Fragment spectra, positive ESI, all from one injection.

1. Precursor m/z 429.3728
    165.0914	100 [C10H13O2+]
    164.0829	16 [C10H12O2+•]
    205.1225	15 [C13H17O2+]
    166.0920	13
    163.1118	13 [C11H15O+]
    177.0921	12
    429.3739	11 [C29H49O2+ precursor]
    149.0953	10 [C10H13O+]
    191.1068	9 [C12H15O2+]
    219.1374	7 [C14H19O2+]
    233.1552	5
    187.1118	5 [C13H15O+]
    175.1143	5
Identity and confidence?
Likely formula C29H48O2 ([M+H]+, ion C29H49O2+). Retention 11.1 min.
Possible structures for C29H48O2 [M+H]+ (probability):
  C=C(C)CCCC(C)CCCC(C)CCCC1(C)CCc2c(C)c(O)c(C)c(C)c2O1: 0.30
  C=C(C)C(CCC(C)CCCC(C)C)CCC1(C)CCc2c(C)c(O)c(C)c(C)c2O1: 0.03
  other: 0.67

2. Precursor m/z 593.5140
    313.2741	100 [C19H37O3+]
    337.2743	54 [C21H37O3+]
    575.5056	21 [C37H67O4+ loss of H2O]
    314.2788	19
    263.2370	13 [C18H31O+]
    338.2759	12
    95.0855	9 [C7H11+]
    109.1015	7 [C8H13+]
    576.5153	7
    161.1296	6
    591.4680	5
    590.4617	5
    163.1471	4 [C12H19+]
    245.2332	4
    257.2301	4
What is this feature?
Best ion formula, uncertain: C37H69O5+. Retention 11.2 min.

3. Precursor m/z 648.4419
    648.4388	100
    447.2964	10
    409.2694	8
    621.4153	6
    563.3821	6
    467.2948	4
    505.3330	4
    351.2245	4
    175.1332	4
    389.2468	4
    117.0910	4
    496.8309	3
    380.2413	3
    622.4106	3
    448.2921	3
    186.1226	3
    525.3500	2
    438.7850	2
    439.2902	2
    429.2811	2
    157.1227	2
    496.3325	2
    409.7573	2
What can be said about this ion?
Low-mass fragments fit 157.1227 C9H17O2+, 117.0910 C6H13O2+. Retention 11.3 min.

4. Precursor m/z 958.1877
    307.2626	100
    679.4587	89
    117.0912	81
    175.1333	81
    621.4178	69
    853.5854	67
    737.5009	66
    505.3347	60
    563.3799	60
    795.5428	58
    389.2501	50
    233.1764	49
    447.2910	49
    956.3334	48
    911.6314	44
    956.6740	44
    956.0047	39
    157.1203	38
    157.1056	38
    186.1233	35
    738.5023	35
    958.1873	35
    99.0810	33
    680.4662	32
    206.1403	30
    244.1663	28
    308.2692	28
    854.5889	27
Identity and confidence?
Low-mass fragments fit 117.0912 C6H13O2+, 99.0810 C6H11O+. Retention 11.4 min.

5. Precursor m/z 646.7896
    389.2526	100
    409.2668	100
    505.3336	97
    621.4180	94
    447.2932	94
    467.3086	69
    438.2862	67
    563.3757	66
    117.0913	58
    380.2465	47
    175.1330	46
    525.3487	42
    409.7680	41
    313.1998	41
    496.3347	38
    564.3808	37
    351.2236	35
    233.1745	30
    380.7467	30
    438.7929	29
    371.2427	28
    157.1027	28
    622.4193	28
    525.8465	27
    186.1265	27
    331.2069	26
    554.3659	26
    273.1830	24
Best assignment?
Low-mass fragments fit 117.0913 C6H13O2+. Retention 11.4 min.

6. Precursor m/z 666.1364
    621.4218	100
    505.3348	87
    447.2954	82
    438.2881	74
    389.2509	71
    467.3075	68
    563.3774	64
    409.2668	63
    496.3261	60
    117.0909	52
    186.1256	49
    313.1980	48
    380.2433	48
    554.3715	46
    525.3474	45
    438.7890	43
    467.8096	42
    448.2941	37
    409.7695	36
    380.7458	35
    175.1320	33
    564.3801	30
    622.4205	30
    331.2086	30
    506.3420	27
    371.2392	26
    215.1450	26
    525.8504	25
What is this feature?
Low-mass fragments fit 117.0909 C6H13O2+. Retention 11.7 min.

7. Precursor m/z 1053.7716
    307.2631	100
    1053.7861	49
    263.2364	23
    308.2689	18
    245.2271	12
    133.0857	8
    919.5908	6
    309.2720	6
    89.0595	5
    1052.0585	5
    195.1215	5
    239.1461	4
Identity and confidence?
Low-mass fragments fit 133.0857 C6H13O3+, 89.0595 C4H9O2+. Retention 11.8 min.

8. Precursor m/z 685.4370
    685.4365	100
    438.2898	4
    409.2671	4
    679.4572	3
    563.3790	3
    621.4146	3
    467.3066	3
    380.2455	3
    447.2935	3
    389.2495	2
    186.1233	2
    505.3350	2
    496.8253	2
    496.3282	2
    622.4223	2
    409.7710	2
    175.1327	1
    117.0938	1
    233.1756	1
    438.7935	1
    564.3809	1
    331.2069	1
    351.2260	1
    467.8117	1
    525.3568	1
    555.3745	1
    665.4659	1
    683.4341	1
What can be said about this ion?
Best ion formula, uncertain: C42H63NaO4P+. Another ion of the same compound would help confirm this. Retention 11.8 min.

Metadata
Source given for the study: food metagenome
Instrument: maXis
Extract: ethanol-water
Material: food
Method: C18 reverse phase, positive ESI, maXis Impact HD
Study: GFOP - Food - Plate1-26;28
